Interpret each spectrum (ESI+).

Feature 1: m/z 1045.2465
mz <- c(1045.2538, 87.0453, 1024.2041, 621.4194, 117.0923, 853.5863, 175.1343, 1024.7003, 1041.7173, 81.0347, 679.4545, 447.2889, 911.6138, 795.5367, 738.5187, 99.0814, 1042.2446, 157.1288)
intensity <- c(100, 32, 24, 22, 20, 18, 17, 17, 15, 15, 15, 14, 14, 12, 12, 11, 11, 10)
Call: Small ions: 117.0923 C6H13O2+, 87.0453 C4H7O2+, 81.0347 C5H5O+. RT = 10.5 min

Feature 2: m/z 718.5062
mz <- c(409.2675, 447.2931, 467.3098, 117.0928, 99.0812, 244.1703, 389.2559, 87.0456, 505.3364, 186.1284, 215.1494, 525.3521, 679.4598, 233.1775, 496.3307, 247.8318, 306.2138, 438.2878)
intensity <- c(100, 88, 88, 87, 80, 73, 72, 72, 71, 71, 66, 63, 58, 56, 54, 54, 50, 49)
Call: Small ions: 117.0928 C6H13O2+, 87.0456 C4H7O2+. RT = 10.9 min

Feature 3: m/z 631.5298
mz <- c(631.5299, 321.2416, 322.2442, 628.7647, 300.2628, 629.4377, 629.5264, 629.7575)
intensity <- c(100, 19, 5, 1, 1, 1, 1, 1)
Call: Ion formula probably C38H72NaO5+. RT = 10.6 min

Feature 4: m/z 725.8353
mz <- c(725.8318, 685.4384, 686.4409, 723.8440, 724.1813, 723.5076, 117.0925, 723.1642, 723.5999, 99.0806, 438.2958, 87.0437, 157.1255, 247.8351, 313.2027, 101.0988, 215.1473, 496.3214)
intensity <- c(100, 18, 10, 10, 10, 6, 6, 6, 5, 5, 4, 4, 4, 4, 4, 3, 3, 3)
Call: Small ions: 117.0925 C6H13O2+, 87.0437 C4H7O2+. RT = 10.8 min

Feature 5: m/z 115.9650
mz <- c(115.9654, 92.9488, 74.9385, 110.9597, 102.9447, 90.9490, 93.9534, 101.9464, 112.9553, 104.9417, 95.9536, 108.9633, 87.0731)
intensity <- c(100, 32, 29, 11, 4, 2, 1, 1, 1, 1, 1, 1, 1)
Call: Reads as inorganic or metal-containing ion. (p = 0.80). RT = 11.1 min

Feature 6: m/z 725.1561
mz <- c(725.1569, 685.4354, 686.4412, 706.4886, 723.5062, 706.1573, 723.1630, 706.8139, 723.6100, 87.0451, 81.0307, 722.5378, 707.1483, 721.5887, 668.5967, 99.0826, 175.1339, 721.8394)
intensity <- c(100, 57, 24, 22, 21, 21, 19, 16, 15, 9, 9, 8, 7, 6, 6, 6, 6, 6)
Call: Mass differences fit H2O to 707.1483. Small ions: 87.0451 C4H7O2+. RT = 10.7 min

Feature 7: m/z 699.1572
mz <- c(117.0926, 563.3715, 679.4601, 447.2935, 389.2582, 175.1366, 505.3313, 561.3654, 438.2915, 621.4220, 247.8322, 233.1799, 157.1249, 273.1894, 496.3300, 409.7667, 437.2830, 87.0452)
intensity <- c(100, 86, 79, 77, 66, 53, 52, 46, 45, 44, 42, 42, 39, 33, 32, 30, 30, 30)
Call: Small ions: 117.0926 C6H13O2+, 87.0452 C4H7O2+. RT = 10.6 min

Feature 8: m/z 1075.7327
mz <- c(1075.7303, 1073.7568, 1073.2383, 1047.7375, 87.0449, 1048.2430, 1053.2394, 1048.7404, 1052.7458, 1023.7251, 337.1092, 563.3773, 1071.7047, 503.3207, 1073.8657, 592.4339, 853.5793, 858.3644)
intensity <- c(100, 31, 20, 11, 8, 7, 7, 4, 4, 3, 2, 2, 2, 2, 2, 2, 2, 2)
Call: Mass differences fit CO to 1047.7375. Small ions: 87.0449 C4H7O2+. RT = 10.8 min

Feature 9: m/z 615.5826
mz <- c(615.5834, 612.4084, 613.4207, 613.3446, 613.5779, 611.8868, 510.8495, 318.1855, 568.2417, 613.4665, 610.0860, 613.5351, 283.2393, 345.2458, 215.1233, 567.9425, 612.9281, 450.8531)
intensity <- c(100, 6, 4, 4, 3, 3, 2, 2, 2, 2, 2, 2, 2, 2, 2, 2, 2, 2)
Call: Ion formula probably C38H76N2NaO2+. This ion alone may not settle the call. RT = 10.9 min

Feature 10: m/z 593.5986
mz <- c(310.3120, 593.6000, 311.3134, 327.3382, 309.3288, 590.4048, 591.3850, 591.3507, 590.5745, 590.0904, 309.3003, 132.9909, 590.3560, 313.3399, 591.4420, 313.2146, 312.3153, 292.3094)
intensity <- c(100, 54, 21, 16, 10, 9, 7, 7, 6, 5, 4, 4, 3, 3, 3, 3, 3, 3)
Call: [M+H]+ of C38H76N2O2; a weak lead is CCCCCCCCCCCCCCCCCC(=O)NCCNC(=O)CCCCCCCCCCCCCCCCC or something close to it. A better scan would help confirm this. (p = 0.62). RT = 10.9 min.
Chance of each structure for C38H76N2O2 [M+H]+: CCCCCCCCCCCCCCCCCC(=O)NCCNC(=O)CCCCCCCCCCCCCCCCC: 0.62 | other: 0.38

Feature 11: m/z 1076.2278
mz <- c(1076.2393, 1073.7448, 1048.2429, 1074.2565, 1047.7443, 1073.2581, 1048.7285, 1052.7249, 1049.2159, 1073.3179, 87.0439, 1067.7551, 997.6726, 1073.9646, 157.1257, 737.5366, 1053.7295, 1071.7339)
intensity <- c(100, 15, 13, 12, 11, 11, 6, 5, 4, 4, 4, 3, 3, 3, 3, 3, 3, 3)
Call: Mass differences fit HCN to 1049.2159. Small ions: 87.0439 C4H7O2+. RT = 10.7 min

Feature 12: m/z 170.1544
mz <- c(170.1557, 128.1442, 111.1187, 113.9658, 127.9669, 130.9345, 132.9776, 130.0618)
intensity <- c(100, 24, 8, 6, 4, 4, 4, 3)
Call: Mass differences fit C2H2O to 128.1442. Likely formula C10H19NO ([M+H]+, ion C10H20NO+). RT = 11.1 min

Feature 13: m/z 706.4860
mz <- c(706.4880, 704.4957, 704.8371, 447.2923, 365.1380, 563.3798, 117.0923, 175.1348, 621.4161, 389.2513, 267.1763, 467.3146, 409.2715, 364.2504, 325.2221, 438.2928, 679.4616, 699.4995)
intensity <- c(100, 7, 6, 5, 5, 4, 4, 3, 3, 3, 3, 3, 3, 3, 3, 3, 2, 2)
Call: Small ions: 117.0923 C6H13O2+. RT = 10.6 min

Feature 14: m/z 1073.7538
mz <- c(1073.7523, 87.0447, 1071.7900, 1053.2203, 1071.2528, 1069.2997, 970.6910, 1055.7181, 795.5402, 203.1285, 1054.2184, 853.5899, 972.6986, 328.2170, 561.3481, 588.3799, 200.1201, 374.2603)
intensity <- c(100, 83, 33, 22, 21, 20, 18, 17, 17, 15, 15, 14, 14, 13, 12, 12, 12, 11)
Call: Small ions: 87.0447 C4H7O2+. RT = 10.8 min

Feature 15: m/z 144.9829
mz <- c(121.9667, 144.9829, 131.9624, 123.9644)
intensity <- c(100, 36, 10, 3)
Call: Reads as inorganic or metal-containing ion. (p = 0.80). RT = 11.0 min

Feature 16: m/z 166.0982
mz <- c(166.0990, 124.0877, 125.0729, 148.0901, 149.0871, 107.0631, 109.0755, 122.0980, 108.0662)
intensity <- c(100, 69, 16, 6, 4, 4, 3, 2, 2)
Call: Mass differences fit C2H2O to 124.0877. Likely formula C8H11N3O ([M+H]+, ion C8H12N3O+). A better scan would help confirm this. (p = 0.75). RT = 11.0 min.
Chance of each structure for C8H11N3O [M+H]+: CC(=O)Nc1ccc(C)c(N)n1 (in silico): 0.07 | CC(=O)Nc1nc(N)ccc1C (in silico): 0.03 | other: 0.90

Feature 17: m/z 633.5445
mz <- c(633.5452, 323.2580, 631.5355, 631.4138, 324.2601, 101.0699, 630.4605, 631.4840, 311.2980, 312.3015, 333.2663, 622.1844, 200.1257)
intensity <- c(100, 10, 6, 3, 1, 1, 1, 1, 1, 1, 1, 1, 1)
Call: Ion formula probably C38H74NaO5+. This ion alone may not settle the call. RT = 10.7 min

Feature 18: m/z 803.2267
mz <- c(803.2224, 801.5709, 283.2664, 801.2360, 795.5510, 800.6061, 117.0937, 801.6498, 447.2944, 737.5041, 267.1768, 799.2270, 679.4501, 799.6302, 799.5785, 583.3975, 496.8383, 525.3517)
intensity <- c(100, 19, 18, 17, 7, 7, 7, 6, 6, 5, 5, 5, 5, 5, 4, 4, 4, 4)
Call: Ion formula probably C34H43O22+. This ion alone may not settle the call. RT = 10.6 min

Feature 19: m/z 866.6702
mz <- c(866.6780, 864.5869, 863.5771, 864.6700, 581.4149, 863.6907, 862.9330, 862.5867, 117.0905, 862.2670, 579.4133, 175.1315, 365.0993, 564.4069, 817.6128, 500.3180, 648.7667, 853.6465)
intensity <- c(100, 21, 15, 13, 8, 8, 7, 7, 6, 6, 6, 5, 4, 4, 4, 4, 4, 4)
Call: Ion formula probably C48H93NNaO10+. This ion alone may not settle the call. RT = 10.6 min

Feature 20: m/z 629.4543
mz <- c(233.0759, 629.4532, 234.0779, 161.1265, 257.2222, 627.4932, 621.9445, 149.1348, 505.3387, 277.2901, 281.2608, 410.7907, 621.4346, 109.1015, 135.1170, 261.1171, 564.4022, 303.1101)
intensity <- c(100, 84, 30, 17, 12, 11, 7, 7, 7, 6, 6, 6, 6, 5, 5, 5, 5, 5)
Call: Ion formula probably C37H61N2O6+. A better scan would help confirm this. RT = 10.8 min

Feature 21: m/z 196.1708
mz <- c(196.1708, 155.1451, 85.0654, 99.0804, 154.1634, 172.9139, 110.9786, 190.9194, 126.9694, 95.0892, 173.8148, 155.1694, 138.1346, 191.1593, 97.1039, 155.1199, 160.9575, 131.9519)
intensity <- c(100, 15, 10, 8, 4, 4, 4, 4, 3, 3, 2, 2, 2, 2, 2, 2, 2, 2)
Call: Main product ions: 99.0804 C6H11O+, 85.0654 C5H9O+. Ion formula probably C12H22NO+. RT = 11.1 min

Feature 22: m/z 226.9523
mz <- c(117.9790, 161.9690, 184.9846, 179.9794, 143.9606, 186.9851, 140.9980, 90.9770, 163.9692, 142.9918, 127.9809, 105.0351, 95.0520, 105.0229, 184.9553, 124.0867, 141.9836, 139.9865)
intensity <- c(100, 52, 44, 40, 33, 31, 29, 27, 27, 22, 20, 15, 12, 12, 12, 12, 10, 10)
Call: Reads as inorganic or metal-containing ion. (p = 0.80). RT = 11.1 min

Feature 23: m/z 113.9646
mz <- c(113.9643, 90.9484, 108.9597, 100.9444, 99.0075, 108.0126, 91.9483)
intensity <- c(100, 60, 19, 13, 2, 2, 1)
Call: Probably not a sample metabolite as such: iron adduct ion, FeC2H4NO+. (p = 0.96). RT = 11.2 min

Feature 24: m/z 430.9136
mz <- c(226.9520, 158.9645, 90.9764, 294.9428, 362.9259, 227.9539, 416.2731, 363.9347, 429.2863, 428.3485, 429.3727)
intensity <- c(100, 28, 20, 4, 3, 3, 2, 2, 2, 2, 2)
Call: Reads as inorganic or metal-containing ion. (p = 0.80). RT = 11.0 min

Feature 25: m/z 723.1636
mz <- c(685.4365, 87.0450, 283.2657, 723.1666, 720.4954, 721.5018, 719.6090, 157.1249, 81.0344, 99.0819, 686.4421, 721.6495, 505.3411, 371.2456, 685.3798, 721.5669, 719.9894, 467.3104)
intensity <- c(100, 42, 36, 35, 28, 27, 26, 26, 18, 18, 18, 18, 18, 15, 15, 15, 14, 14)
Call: Small ions: 99.0819 C6H11O+, 87.0450 C4H7O2+, 81.0344 C5H5O+. RT = 10.8 min

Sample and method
Mass spectrometer: maXis
Run type: blank
Data set: Danone fermentation study
MassIVE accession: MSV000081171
